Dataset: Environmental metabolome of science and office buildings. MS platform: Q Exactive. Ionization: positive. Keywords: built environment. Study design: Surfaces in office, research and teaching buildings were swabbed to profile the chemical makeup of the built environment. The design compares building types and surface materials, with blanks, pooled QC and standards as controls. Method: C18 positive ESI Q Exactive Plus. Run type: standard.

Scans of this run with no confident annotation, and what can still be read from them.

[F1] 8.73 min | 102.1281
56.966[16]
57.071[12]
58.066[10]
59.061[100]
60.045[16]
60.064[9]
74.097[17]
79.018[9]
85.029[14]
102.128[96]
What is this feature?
Ion formula C6H16N+; adduct and structure open.

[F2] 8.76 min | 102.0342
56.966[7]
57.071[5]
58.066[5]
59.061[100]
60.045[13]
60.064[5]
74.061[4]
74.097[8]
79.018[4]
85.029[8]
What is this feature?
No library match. Formula: undetermined.

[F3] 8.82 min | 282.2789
57.071[22] "C4H9+"
69.070[27] "C5H9+"
83.086[33] "C6H11+ loss of C12H25NO"
95.086[23] "C7H11+ loss of C11H25NO"
97.102[26] "C7H13+ loss of C11H23NO"
235.881[36]
240.887[28]
247.242[22] "C18H31+ loss of H2O + NH3"
259.900[21]
282.278[100] "precursor"
Which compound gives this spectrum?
Ion formula C18H36NO+; adduct and structure open.

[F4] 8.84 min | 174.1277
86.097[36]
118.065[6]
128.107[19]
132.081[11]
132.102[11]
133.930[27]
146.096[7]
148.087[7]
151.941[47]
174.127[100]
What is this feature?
Best ion formula, uncertain: C12H16N+.

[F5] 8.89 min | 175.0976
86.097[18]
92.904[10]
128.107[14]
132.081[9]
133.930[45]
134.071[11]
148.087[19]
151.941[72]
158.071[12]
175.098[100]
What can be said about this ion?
Ion formula C9H11N4+; adduct and structure open. This scan alone may not settle the call.

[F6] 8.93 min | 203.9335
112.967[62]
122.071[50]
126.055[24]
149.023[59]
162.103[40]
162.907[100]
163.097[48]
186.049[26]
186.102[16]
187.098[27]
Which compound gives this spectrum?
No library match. Formula: undetermined.

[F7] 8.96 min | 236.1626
57.070[39] "C4H9+ loss of C10H13NO2"
95.086[15] "C7H11+ loss of C7H11NO2"
109.101[7] "C8H13+ loss of C6H9NO2"
113.060[10] "C6H9O2+ loss of C8H13N"
172.977[18]
179.107[35] "C11H15O2+ loss of C3H7N"
190.159[26] "C13H20N+ loss of CH2O2"
190.987[8]
217.195[15]
236.164[100] "precursor"
What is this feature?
Best ion formula, uncertain: C14H22NO2+.

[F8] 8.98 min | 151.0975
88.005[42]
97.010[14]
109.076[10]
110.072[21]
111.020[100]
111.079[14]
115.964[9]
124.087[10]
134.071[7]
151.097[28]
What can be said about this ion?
Best ion formula, uncertain: C7H11N4+. Some main peaks are unassigned, so the spectrum may be mixed.

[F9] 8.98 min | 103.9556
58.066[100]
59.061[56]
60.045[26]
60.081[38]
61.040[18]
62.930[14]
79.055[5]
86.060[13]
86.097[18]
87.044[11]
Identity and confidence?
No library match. Formula: undetermined.

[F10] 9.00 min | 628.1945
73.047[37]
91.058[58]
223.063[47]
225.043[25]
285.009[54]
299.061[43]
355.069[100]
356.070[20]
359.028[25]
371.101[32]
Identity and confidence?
Reads as siloxane background ion.

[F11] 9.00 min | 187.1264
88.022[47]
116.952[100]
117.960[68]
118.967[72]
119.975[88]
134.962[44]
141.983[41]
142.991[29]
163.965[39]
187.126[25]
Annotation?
Best ion formula, uncertain: C9H19N2S+. This spectrum alone may not be enough to confirm it. Some main peaks are unassigned, so the spectrum may be mixed.

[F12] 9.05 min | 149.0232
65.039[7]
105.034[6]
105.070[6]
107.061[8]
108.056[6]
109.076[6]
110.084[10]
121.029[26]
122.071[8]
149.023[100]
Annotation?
Ion formula C8H5O3+; adduct and structure open.

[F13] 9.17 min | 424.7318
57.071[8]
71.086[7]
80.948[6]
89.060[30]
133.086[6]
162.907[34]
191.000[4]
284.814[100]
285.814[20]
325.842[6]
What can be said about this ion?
Reads as inorganic or metal-containing ion.

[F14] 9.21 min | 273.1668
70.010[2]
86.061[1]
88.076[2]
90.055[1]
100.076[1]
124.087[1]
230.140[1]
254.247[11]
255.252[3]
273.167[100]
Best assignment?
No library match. Formula: undetermined. By mass alone: 124.087 C6H10N3+.

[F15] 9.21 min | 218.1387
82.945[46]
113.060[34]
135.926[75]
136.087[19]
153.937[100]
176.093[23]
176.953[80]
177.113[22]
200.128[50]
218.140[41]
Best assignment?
Best ion formula, uncertain: C10H20NO4+.

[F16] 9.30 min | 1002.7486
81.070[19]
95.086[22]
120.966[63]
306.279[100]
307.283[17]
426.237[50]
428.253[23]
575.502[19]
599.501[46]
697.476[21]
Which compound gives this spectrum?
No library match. Formula: undetermined. By mass alone: 95.086 C7H11+, 81.070 C6H9+.

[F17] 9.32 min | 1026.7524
81.070[47] "C6H9+"
95.086[42] "C7H11+"
120.966[76]
426.238[89] "C20H38NNaO5P+"
575.502[100]
576.505[25]
601.515[29]
623.502[44]
721.472[43] "C40H68NO8P+•"
1026.741[44] "precursor"
What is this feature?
Best ion formula, uncertain: C59H106NNaO9P+.
Ranked candidates for C59H106NO9P [M+Na]+: CCCCCC=CCC=CCCCCCCCC(=O)NCCOP(=O)(O)OCC(COC(=O)CCCCCCCC=CCCCCCCCC)OC(=O)CCCCCCCC=CCC=CCCCCC: 0.10 | not listed: 0.90

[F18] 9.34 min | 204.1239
95.061[9] "C5H7N2+ loss of C5H7N3"
112.967[9]
122.071[25] "C6H8N3+ loss of C4H6N2"
149.023[19]
161.082[13] "C8H9N4+ loss of C2H5N"
162.103[11] "C9H12N3+ loss of CH2N2"
162.907[38]
163.098[34] "C8H11N4+ loss of C2H3N"
187.098[17] "C10H11N4+ loss of NH3"
204.125[100] "precursor"
What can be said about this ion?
Best ion formula, uncertain: C10H14N5+.

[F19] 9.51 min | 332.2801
83.086[21] "C6H11+"
91.055[35] "C7H7+"
95.086[58] "C7H11+"
107.086[28] "C8H11+"
109.101[24] "C8H13+"
121.101[40] "C9H13+"
135.117[100] "C10H15+ loss of C8H23NO4"
153.127[27] "C10H17O+ loss of C8H21NO3"
191.179[53]
240.267[21]
What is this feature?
Likely formula C18H34O4 ([M+NH4]+, ion C18H38NO4+).
Ranked candidates for C18H34O4 [M+NH4]+: CC(C)CC(C)(C#CC(C)(CC(C)C)OCCO)OCCO: 0.18 | not listed: 0.82

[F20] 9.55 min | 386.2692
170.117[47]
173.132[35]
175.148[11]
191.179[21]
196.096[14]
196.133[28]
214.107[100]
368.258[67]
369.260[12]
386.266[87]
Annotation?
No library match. Formula: undetermined. By mass alone: 173.132 C13H17+.

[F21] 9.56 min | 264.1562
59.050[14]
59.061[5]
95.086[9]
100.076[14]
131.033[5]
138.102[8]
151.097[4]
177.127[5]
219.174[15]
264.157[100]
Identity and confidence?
Reads as siloxane background ion. This scan alone may not settle the call.

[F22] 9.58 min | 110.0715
68.050[10] "C4H6N+ loss of CH2N2"
69.045[14] "C3H5N2+ loss of C2H3N"
70.066[12] "C4H8N+ loss of CN2"
78.999[2]
83.061[4] "C4H7N2+ loss of HCN"
87.004[2]
88.005[29]
93.045[3] "C5H5N2+ loss of NH3"
97.010[9]
110.071[100] "precursor"
What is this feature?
Ion formula C5H8N3+; adduct and structure open.

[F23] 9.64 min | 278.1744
57.071[6] "C4H9+"
59.050[16] "C3H7O+"
87.044[5] "C4H7O2+ loss of C12H17NO"
97.101[3] "C7H13+ loss of C9H11NO3"
140.034[13] "C6H6NO3+ loss of C10H18"
149.023[17] "C8H5O3+ loss of C8H19N"
154.050[7] "C7H8NO3+ loss of C9H16"
182.081[3] "C9H12NO3+ loss of C7H12"
208.096[3] "C11H14NO3+ loss of C5H10"
278.175[100] "precursor"
Identity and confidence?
Likely formula C16H23NO3 ([M+H]+, ion C16H24NO3+).
Ranked candidates for C16H23NO3 [M+H]+: Hypocrellutin A, CC1CC(C)C2c3c(ccn(O)c3=O)OC(C)(C1)C2C: 0.06 | CC1CC(C)C2c3c(ccn(O)c3=O)OC(C)C2(C)C1: 0.06 | Cordypyridone B, C=CC1(C)CC(C)CC(C)C1c1c(O)ccn(O)c1=O: 0.04 | not listed: 0.84

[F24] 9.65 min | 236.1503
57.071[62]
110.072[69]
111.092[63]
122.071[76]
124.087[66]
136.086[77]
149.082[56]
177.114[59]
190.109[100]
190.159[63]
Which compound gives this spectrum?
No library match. Formula: undetermined. Neutral losses: C2H6O to 190.109. By mass alone: 124.087 C6H10N3+, 122.071 C6H8N3+, 111.092 C6H11N2+, 110.072 C5H8N3+.

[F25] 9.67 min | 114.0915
69.070[6] "C5H9+ loss of CH3NO"
70.066[10] "C4H8N+ loss of C2H4O"
72.081[7] "C4H10N+ loss of C2H2O"
73.077[5]
79.055[8] "C6H7+ loss of H2O + NH3"
83.061[26]
84.064[4]
96.081[11] "C6H10N+ loss of H2O"
97.076[5]
114.092[100] "precursor"
Annotation?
Likely formula C6H11NO ([M+H]+, ion C6H12NO+).
Ranked candidates for C6H11NO [M+H]+: Caprolactam, OC1=NCCCCC1: 0.41 | 3-iminohexan-2-one, CCCC(=N)C(C)=O: 0.04 | not listed: 0.55

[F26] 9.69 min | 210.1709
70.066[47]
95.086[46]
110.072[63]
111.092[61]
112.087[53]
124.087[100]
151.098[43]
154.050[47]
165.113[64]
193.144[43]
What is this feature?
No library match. Candidate ion formulas, none certain: C10H20N5+, score 0.90. If right, neutral C10H19N5, [M+H]+. Assuming C10H20N5+: fragments: 165.113 C8H13N4+, 151.098 C7H11N4+, 124.087 C6H10N3+, 112.087 C5H10N3+, 111.092 C6H11N2+, 110.072 C5H8N3+, 95.086 C7H11+, 70.066 C4H8N+. Neutral losses: C2H7N to 165.113, C3H9N to 151.098.

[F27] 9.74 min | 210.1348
97.076[64] "C5H9N2+ loss of C4H7N3O"
110.072[73] "C5H8N3+ loss of C4H8N2O"
111.092[64] "C6H11N2+ loss of C3H5N3O"
112.087[60] "C5H10N3+ loss of C4H6N2O"
122.071[60] "C6H8N3+ loss of C3H8N2O"
124.087[100] "C6H10N3+ loss of C3H6N2O"
150.102[60] "C8H12N3+ loss of CH4N2O"
152.118[60] "C8H14N3+ loss of CH2N2O"
163.098[63] "C8H11N4+ loss of CH5NO"
165.113[70] "C8H13N4+ loss of CH3NO"
Which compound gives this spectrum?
Best ion formula, uncertain: C9H16N5O+. This ion alone may not settle the call.

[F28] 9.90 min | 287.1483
69.034[7] "C4H5O+"
113.060[100] "C6H9O2+ loss of C8H14O4"
118.967[5]
215.126[5]
235.895[16]
240.874[7]
245.879[5]
258.911[5]
263.890[14]
287.147[11] "precursor"
What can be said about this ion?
Tentatively C=C(C)C(=O)OCCOCCOCCOC(=O)C(=C)C (C14H22O6, [M+H]+). This scan alone may not settle the call.
Ranked candidates for C14H22O6 [M+H]+: C=C(C)C(=O)OCCOCCOCCOC(=O)C(=C)C: 0.53 | not listed: 0.47

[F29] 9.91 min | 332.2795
69.946[16]
91.055[19] "C7H7+"
95.086[47] "C7H11+"
107.086[27] "C8H11+"
109.101[30] "C8H13+"
121.101[25] "C9H13+"
135.117[100] "C10H15+ loss of C8H23NO4"
149.133[15] "C11H17+ loss of C7H21NO4"
153.127[36] "C10H17O+ loss of C8H21NO3"
191.179[44]
Which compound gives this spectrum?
Likely formula C18H34O4 ([M+NH4]+, ion C18H38NO4+).
Ranked candidates for C18H34O4 [M+NH4]+: CC(C)CC(C)(C#CC(C)(CC(C)C)OCCO)OCCO: 0.18 | not listed: 0.82

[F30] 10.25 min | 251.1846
59.050[100] "C3H7O+ loss of C9H20O4"
73.029[11] "C3H5O2+ loss of C9H22O3"
109.076[11]
110.072[14]
111.092[16]
112.087[11]
117.091[16] "C6H13O2+ loss of C6H14O3"
124.087[13]
149.023[15]
150.102[10]
Identity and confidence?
[M+H]+ of C12H26O5; a weak lead is Tetrapropylene glycol, CC(O)COC(C)COC(C)COC(C)CO or something close to it.
Ranked candidates for C12H26O5 [M+H]+: Tetrapropylene glycol, CC(O)COC(C)COC(C)COC(C)CO: 0.27 | CC(O)COCC(C)OC(C)COCC(C)O: 0.03 | not listed: 0.70
